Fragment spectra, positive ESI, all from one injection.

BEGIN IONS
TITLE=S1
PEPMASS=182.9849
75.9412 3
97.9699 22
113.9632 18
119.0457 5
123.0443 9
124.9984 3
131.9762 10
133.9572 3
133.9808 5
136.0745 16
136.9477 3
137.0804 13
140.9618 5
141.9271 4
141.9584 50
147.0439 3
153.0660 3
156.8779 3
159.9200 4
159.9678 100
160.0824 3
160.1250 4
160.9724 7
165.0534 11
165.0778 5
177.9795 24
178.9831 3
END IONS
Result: Reads as inorganic or metal-containing ion. Retention 0.4 min.

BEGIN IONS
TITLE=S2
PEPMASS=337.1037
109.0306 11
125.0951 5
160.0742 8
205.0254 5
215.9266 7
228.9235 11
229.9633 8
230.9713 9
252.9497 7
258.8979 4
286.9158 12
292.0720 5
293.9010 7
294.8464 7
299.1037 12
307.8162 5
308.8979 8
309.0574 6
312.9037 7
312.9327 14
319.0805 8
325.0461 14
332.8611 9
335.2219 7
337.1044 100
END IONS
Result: Ion formula probably C18H18NaO5+. Another ion of the same compound would help confirm this. Retention 0.5 min.

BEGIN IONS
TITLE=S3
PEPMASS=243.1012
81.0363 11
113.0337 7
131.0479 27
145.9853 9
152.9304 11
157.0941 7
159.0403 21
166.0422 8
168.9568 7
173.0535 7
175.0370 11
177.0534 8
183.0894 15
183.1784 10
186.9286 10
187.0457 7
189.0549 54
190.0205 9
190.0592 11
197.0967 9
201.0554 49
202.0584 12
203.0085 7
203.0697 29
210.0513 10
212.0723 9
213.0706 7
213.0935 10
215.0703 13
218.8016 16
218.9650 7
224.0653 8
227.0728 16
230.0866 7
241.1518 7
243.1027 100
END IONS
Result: Composition C15H15O3+; not identified further. Retention 0.4 min.

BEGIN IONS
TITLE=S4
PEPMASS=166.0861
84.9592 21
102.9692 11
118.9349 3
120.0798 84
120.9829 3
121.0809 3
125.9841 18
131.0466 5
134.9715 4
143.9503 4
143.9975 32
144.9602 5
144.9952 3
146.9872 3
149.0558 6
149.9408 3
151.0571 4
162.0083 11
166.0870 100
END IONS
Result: Composition C9H12NO2+; not identified further. This scan alone may not settle the call. Retention 0.8 min.

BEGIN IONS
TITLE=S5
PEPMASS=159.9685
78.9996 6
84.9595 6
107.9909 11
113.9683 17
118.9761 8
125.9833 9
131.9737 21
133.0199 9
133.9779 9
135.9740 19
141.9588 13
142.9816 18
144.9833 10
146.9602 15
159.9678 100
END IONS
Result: Reads as inorganic or metal-containing ion. This scan alone may not settle the call. Retention 1.0 min.

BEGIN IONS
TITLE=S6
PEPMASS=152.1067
79.0530 11 C6H7+ (loss of C3H7NO)
103.0554 12 C8H7+ (loss of CH7NO)
105.0298 12
106.9934 9
121.0656 66 C8H9O+ (loss of CH5N)
122.0657 10
127.9890 10
134.9367 14
146.0284 19
147.0313 9
152.1067 100 C9H14NO+ precursor
END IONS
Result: Composition C9H14NO+; not identified further. This scan alone may not settle the call. Retention 0.6 min.

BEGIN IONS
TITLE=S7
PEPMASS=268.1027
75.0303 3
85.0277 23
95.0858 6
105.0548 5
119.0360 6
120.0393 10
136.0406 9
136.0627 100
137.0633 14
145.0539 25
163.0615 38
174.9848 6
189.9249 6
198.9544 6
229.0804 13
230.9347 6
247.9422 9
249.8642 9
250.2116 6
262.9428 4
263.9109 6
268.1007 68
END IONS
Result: Formula: undetermined. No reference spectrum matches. Retention 0.5 min.

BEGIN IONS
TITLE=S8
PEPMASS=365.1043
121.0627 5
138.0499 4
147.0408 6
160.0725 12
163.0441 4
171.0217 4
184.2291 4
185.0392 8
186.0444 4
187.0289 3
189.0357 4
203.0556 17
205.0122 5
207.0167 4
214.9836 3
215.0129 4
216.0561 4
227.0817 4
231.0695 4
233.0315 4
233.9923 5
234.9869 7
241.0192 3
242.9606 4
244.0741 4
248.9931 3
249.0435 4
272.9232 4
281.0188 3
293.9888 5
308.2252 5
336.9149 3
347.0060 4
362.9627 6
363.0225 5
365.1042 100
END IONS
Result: Ion formula probably C12H22NaO11+. This scan alone may not settle the call. Retention 0.3 min.

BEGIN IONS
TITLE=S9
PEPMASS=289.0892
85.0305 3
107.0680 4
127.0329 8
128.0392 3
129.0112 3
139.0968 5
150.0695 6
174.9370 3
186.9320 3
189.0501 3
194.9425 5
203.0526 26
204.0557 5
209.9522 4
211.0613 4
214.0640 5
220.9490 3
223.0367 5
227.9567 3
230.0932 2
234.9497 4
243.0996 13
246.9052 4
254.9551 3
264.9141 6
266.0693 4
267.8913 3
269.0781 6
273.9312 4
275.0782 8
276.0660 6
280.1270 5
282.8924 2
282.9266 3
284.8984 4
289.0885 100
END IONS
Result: Composition C10H18NaO8+; not identified further. This scan alone may not settle the call. Retention 0.6 min.

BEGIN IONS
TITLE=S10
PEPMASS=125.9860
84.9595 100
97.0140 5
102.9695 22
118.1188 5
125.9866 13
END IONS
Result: Probably not a sample metabolite as such: calcium adduct ion, CaC3H4NO2+. This scan alone may not settle the call. Retention 1.0 min.

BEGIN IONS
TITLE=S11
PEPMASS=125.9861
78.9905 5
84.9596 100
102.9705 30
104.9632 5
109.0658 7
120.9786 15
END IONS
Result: Probably not a sample metabolite as such: calcium adduct ion, CaC3H4NO2+. Retention 0.4 min.

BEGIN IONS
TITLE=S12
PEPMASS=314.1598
103.0590 3
121.0648 73 C8H9O+ (loss of C7H15NO5)
122.0676 8
127.0390 3 C6H7O3+ (loss of C9H17NO3)
144.1017 27 C7H14NO2+ (loss of C8H10O4)
145.1059 6
149.0598 7 C9H9O2+ (loss of C6H15NO4)
152.1033 7
223.9841 2
248.0767 2
267.0129 3
275.9581 3
294.0979 2
312.0781 5
314.1611 100 C15H24NO6+ precursor
END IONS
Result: Ion formula probably C15H24NO6+. This scan alone may not settle the call. Retention 0.3 min.

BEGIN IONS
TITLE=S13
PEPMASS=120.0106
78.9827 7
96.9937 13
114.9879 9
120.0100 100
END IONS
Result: Composition C3H6NO2S+; not identified further. This scan alone may not settle the call. Retention 0.7 min.

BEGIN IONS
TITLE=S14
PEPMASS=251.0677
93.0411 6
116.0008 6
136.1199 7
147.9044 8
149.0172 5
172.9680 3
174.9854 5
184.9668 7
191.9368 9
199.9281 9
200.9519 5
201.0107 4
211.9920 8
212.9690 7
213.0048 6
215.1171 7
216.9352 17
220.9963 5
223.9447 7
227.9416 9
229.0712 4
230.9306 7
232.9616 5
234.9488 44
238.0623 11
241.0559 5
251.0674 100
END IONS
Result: Ion formula probably C14H12NaO3+. Another ion of the same compound would help confirm this. Retention 1.0 min.

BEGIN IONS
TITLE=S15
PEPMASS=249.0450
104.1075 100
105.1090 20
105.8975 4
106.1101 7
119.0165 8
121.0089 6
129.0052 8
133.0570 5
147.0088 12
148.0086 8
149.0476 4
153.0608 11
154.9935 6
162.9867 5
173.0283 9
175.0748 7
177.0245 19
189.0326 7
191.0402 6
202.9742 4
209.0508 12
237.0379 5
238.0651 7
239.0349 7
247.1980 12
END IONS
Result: Formula candidates: C9H14ClN2O2S+ (score 0.09, explains 56%). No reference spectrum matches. Retention 0.3 min.

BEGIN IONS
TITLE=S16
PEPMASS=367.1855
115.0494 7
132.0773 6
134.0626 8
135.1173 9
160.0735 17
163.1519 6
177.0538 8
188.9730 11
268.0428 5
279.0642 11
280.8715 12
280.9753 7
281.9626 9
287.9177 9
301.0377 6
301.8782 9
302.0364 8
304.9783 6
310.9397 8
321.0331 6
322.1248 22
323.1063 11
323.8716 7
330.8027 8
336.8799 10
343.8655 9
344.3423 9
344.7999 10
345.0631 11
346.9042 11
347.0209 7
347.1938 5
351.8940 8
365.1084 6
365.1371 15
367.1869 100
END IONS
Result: Composition C18H27N2O6+; not identified further. This scan alone may not settle the call. Retention 0.7 min.

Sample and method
Organism: Citrus sinensis
Instrument: maXis 4G
Preparation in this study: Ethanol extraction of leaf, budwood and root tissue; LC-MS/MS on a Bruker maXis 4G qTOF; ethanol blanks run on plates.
Sample: strain: Parson Brown scion; extract: ethanol; genotype: rootstock Sour Orange; health: Sick; disease rating: 3; material: Budwood; setting: orchard grove
Dataset: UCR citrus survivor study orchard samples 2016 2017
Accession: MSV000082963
